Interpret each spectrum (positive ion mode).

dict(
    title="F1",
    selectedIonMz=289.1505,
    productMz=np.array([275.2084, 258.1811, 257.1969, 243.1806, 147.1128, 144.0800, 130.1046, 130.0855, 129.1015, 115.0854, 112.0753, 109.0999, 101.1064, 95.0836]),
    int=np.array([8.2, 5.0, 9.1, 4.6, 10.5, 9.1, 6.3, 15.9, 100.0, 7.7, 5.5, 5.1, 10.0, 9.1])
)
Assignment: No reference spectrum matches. Tentative formulas, best first: C16H21N2O3+ 0.19. Low-mass fragments fit 115.0854 C5H11N2O+, 101.1064 C5H13N2+. Observed at 403 s.

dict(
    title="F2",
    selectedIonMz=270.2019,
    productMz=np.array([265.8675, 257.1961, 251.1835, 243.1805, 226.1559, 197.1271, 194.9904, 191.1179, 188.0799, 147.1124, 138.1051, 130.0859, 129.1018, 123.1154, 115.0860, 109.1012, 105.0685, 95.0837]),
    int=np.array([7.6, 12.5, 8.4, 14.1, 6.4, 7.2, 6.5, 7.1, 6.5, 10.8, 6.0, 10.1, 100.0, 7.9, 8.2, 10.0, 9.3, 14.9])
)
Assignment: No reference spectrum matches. No formula scored well. Low-mass fragments fit 109.1012 C8H13+. Observed at 407 s.

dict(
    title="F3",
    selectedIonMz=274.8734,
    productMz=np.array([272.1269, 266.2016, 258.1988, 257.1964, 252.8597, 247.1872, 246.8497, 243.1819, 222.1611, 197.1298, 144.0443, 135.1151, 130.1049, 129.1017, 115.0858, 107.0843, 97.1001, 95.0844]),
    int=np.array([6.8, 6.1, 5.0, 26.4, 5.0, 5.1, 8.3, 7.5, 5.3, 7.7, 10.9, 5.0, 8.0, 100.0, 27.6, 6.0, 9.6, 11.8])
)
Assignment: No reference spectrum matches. No formula scored well. Observed at 408 s.

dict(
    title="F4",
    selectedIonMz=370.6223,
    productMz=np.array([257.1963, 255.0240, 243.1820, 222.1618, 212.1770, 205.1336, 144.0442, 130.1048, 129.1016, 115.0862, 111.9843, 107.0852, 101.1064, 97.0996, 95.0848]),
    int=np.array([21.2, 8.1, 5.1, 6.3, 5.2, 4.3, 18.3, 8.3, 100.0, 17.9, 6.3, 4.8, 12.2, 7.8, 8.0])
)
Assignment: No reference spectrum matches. No formula scored well. Low-mass fragments fit 115.0862 C5H11N2O+, 101.1064 C5H13N2+, 97.0996 C7H13+. Observed at 415 s.

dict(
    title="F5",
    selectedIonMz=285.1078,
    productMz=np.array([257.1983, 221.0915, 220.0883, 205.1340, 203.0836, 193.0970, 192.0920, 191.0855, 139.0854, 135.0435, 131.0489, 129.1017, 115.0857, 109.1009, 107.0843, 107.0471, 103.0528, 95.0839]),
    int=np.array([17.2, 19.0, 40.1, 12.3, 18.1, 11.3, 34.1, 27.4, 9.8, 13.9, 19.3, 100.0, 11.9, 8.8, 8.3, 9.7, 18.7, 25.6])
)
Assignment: Probably not a sample metabolite as such: calcium adduct ion, CaC11H21N2O4+. Estimated probability 0.53. Observed at 434 s.

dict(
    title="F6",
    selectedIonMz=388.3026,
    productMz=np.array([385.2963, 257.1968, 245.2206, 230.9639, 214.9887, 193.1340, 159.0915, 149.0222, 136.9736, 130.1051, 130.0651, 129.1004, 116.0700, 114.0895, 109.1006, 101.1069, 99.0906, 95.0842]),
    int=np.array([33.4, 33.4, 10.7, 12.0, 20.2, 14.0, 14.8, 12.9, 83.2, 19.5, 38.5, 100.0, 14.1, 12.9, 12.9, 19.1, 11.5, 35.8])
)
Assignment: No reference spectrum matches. No formula scored well. Low-mass fragments fit 116.0700 C5H10NO2+, 101.1069 C5H13N2+, 99.0906 C5H11N2+. Observed at 458 s.

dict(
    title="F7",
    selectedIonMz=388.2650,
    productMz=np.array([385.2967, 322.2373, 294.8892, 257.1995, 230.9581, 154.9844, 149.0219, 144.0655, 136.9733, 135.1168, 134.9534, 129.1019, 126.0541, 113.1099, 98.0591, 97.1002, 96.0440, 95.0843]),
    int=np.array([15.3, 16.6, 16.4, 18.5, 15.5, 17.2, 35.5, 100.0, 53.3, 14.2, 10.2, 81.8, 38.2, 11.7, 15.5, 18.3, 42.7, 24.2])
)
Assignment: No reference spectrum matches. No formula scored well. Low-mass fragments fit 135.1168 C10H15+, 97.1002 C7H13+. Observed at 484 s.

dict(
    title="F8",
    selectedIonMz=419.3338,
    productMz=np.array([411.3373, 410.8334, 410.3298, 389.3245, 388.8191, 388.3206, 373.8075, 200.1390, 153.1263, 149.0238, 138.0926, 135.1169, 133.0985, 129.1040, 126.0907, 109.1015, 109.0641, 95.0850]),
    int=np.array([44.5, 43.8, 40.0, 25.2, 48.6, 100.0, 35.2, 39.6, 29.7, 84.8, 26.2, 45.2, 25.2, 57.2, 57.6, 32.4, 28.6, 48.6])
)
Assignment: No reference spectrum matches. No formula scored well. Low-mass fragments fit 135.1169 C10H15+, 109.1015 C8H13+. Observed at 496 s.

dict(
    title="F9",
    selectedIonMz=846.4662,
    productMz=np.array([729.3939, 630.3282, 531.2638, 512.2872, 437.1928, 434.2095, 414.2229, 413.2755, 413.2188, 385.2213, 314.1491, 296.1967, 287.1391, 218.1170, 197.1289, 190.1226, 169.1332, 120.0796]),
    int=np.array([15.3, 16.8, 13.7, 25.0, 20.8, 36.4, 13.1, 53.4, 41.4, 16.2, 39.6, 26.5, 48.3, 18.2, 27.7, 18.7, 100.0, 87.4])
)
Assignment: Likely formula C45H63N7O9 ([M+H]+, ion C45H64N7O9+). Class: Peptidomimetics. Estimated probability 0.87. Observed at 536 s.
Fragment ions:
120.0796 = C8H10N+
169.1332 = C9H17N2O+
190.1226 = C12H16NO+
197.1289 = C10H17N2O2+
218.1170 = C13H16NO2+

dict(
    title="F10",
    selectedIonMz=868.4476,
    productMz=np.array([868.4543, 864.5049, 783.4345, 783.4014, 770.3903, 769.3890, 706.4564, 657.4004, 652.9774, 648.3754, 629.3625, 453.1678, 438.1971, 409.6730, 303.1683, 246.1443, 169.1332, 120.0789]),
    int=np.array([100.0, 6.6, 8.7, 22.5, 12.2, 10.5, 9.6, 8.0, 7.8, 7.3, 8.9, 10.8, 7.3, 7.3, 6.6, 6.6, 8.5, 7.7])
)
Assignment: Likely formula C45H63N7O9 ([M+Na]+, ion C45H63N7NaO9+). Class: Peptidomimetics. Another ion of the same compound would help confirm this. Estimated probability 0.80. Observed at 537 s.
Fragment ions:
169.1332 = C9H17N2O+
868.4543 = C45H63N7NaO9+ (precursor)

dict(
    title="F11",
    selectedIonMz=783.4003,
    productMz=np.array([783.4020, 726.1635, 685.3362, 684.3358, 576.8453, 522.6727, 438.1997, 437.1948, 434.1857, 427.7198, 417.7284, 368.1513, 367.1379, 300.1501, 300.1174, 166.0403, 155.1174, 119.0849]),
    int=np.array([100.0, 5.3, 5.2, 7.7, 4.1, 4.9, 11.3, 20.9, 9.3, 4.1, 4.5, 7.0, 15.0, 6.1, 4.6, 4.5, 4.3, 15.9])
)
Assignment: Likely formula C41H56N6O8 ([M+Na]+, ion C41H56N6NaO8+). Class: Peptidomimetics. Another ion of the same compound would help confirm this. Estimated probability 0.87. Observed at 542 s.
Fragment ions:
119.0849 = C9H11+
155.1174 = C8H15N2O+
783.4020 = C41H56N6NaO8+ (precursor)

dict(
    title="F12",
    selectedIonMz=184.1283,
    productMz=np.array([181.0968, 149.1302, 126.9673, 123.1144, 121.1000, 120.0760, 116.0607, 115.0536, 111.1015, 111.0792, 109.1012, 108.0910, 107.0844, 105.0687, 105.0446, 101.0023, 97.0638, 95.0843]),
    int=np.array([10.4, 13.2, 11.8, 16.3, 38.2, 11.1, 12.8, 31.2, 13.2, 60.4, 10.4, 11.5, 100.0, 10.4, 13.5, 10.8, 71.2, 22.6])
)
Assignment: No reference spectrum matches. No formula scored well. Low-mass fragments fit 109.1012 C8H13+. Observed at 572 s.

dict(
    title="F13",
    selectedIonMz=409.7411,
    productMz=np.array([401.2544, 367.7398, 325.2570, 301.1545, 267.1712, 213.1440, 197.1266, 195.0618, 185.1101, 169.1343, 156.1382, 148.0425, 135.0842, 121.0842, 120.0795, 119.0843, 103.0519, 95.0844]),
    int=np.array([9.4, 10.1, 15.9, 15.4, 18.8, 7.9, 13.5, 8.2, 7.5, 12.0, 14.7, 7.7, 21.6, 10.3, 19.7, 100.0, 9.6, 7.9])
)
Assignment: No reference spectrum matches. No formula scored well. Low-mass fragments fit 169.1343 C9H17N2O+, 121.0842 C5H13O3+. Observed at 572 s.

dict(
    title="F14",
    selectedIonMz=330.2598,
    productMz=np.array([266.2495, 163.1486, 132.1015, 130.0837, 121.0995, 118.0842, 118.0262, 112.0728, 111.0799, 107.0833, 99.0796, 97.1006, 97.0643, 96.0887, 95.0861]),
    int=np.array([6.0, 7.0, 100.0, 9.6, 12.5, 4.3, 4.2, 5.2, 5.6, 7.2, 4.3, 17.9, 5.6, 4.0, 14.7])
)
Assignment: Likely formula C18H35NO4 ([M+H]+, ion C18H36NO4+). Class: Carboxylic acids and derivatives. Estimated probability 0.88. Observed at 586 s.
Chance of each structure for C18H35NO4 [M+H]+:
3-hydroxylauroyl leucine, CCCCCCCCCC(O)CC(=O)NC(CC(C)C)C(=O)O (in silico), p=18%
none of these, p=82%
Fragment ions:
95.0861 = C7H11+
97.0643 = C6H9O+
97.1006 = C7H13+
99.0796 = C6H11O+
107.0833 = C8H11+
111.0799 = C7H11O+
118.0842 = C5H12NO2+
121.0995 = C9H13+
130.0837 = C6H12NO2+
132.1015 = C6H14NO2+
163.1486 = C12H19+
266.2495 = C17H32NO+

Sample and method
Organism or sample type: Photorhabdus or Xenorhabdus
Instrument: impact
Preparation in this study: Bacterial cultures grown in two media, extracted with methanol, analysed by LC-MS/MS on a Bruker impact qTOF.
Method: Bruker impact qTOF LC-MS/MS
Material: bacterial culture extract
Extract: methanol
Dataset: PhotoXeno Thai screen
